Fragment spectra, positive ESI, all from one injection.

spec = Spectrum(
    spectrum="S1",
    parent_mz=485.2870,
    data={341.305: (54, "C21H41O3+"), 314.275: 200, 313.274: (1000, "C19H37O3+"), 155.014: 129, 98.984: (101, "H4O4P+"), 95.087: (78, "C7H11+")}
)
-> Probably LPG 16:0, C22H45O9P, as [M+H]+. Confidence 0.88. Observed at 324 s.

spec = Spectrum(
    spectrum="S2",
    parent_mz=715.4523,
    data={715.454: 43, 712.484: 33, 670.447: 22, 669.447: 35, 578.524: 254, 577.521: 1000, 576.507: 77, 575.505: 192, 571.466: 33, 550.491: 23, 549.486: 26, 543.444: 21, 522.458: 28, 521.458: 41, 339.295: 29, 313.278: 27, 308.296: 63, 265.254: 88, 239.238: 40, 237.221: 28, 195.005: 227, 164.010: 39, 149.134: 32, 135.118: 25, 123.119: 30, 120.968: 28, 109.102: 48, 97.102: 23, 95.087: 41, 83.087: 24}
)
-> Tentative composition C36H69NaO10P+. Much of the strong signal is not assigned to this ion. Observed at 427 s.

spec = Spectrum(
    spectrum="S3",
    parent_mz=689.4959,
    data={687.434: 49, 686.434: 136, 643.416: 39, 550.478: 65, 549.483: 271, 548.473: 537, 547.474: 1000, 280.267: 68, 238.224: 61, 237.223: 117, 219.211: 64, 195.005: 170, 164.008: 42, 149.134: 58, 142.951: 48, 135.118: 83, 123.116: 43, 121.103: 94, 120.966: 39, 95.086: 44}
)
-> Small ions: 149.134 C11H17+, 135.118 C10H15+, 121.103 C9H13+. Formula: undetermined. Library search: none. Observed at 491 s.

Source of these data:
Sample origin: Escherichia coli
Instrument: impact HD
Extract: methanol-water (4:1)
Project: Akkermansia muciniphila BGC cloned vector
Keywords: Gut microbiome, Akkermansia muciniphila
